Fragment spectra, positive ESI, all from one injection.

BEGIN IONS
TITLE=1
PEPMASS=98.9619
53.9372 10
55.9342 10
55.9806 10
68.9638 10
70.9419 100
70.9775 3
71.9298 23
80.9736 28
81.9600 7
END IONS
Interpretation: Likely inorganic or metal-containing ion. (p = 0.80).

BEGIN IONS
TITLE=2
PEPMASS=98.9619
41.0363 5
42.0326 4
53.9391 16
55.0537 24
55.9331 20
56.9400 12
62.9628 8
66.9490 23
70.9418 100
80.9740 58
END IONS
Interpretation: Likely inorganic or metal-containing ion. (p = 0.80).

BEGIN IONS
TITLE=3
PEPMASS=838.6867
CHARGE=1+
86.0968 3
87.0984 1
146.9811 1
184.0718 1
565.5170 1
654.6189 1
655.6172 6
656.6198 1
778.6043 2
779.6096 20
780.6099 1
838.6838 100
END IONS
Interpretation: Mass differences fit C3H9N to 779.6096. By mass alone: 86.0968 C5H12N+. Formula: undetermined. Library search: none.

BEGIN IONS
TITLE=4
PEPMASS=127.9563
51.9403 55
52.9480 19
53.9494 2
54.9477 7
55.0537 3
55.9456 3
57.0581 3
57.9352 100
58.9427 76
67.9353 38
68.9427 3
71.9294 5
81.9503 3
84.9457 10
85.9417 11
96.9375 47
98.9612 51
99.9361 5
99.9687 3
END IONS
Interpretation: Likely inorganic or metal-containing ion. (p = 0.80).

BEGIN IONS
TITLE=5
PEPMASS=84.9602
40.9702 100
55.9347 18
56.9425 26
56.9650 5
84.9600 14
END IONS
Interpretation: Likely inorganic or metal-containing ion. (p = 0.80).

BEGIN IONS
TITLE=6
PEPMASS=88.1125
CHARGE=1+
41.0389 33 C3H5+ loss of C2H9N
43.0184 3
43.0544 24 C3H7+ loss of C2H7N
44.0494 8 C2H6N+ loss of C3H8
46.0657 100 C2H8N+ loss of C3H6
55.9345 5
55.9578 5
58.0652 5 C3H8N+ loss of C2H6
59.9308 8
60.0807 7 C3H10N+ loss of C2H4
71.9278 2
72.9367 3
88.1126 10 precursor
END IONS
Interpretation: Ion C5H14N+, likely [M+H]+ of C5H13N; structure open. Class: Organonitrogen compounds. (p = 0.89).
Chance of each structure for C5H13N [M+H]+: 16% N-ethylpropan-1-amine, CCCNCC; 8% N,N-dimethylpropan-1-amine, CCCN(C)C; 4% N-ethylpropan-2-amine, CCNC(C)C; 3% methanidyl-methyl-propan-2-ylazanium, [CH2-][NH+](C)C(C)C; 69% none of these

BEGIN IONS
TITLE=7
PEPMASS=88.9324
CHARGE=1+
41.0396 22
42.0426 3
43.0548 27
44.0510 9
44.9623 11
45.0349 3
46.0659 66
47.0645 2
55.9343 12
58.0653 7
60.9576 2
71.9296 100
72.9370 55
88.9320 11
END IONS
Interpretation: Probably not a sample metabolite as such: iron adduct ion, FeHO2+. (p = 0.97).

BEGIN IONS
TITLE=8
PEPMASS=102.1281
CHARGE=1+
41.0395 10 C3H5+ loss of C3H11N
44.0505 13
46.0652 39 C2H8N+ loss of C4H8
51.9388 4
55.9347 3
56.9345 2
57.0709 9
57.9354 5
58.0654 100 C3H8N+ loss of C3H8
59.0734 5
72.0809 14 C4H10N+ loss of C2H6
73.9370 10
74.0966 40 C4H12N+ loss of C2H4
83.9277 3
87.0685 3
102.1274 40 precursor
END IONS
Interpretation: Likely Triethylamine, CCN(CC)CC (C6H15N, [M+H]+). Class: Organonitrogen compounds. (p = 0.80).
Chance of each structure for C6H15N [M+H]+: 80% Triethylamine, CCN(CC)CC; 20% none of these

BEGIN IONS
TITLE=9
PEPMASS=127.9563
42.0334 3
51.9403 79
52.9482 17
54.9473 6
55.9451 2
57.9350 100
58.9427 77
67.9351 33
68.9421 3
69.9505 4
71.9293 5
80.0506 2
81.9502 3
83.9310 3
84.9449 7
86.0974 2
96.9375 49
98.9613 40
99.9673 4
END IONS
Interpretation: Likely inorganic or metal-containing ion. (p = 0.80).

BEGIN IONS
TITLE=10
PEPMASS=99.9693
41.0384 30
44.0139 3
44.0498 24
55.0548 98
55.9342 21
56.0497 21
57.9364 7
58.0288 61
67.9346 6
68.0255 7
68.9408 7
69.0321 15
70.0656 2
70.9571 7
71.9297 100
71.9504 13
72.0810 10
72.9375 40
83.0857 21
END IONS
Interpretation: Formula: undetermined. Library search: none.

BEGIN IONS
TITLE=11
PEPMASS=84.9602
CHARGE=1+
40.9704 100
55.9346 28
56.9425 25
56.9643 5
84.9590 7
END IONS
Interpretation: Likely inorganic or metal-containing ion. (p = 0.80).

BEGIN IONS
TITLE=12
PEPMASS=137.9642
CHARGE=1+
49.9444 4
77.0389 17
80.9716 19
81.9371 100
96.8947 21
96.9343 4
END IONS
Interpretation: Likely inorganic or metal-containing ion. (p = 0.80).

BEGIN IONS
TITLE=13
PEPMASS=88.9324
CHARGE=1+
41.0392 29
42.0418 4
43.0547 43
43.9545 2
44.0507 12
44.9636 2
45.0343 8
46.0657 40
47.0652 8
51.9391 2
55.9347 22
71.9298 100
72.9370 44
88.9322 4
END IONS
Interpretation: Probably not a sample metabolite as such: iron adduct ion, FeHO2+. (p = 0.97).

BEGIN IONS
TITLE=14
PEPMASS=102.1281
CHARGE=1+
41.0392 13 C3H5+ loss of C3H11N
44.0495 18 C2H6N+ loss of C4H10
46.0654 34 C2H8N+ loss of C4H8
57.0700 4
57.9346 6
58.0657 100 C3H8N+ loss of C3H8
59.0737 2
72.0805 10 C4H10N+ loss of C2H6
73.9375 5
73.9505 3
74.0968 44 C4H12N+ loss of C2H4
102.1282 32 precursor
END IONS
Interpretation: Likely Triethylamine, CCN(CC)CC (C6H15N, [M+H]+). Class: Organonitrogen compounds. (p = 0.80).
Chance of each structure for C6H15N [M+H]+: 80% Triethylamine, CCN(CC)CC; 20% none of these

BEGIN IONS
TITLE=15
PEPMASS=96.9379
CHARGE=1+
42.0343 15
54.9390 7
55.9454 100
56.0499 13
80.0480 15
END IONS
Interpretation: Likely inorganic or metal-containing ion. (p = 0.80).

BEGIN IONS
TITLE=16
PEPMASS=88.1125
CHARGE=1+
41.0391 37 C3H5+ loss of C2H9N
43.0546 73 C3H7+ loss of C2H7N
44.0502 17 C2H6N+ loss of C3H8
46.0655 100 C2H8N+ loss of C3H6
55.9342 5
56.0513 3
58.0652 2
60.0807 8 C3H10N+ loss of C2H4
88.1130 12 precursor
END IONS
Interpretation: Ion C5H14N+, likely [M+H]+ of C5H13N; structure open. Class: Organonitrogen compounds. (p = 0.89).
Chance of each structure for C5H13N [M+H]+: 16% N-ethylpropan-1-amine, CCCNCC; 8% N,N-dimethylpropan-1-amine, CCCN(C)C; 4% N-ethylpropan-2-amine, CCNC(C)C; 3% methanidyl-methyl-propan-2-ylazanium, [CH2-][NH+](C)C(C)C; 69% none of these

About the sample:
Sample origin: Homo sapiens
Instrument: 6545 Q-TOF LC/MS
This injection: dose: 10 uL injection
Title: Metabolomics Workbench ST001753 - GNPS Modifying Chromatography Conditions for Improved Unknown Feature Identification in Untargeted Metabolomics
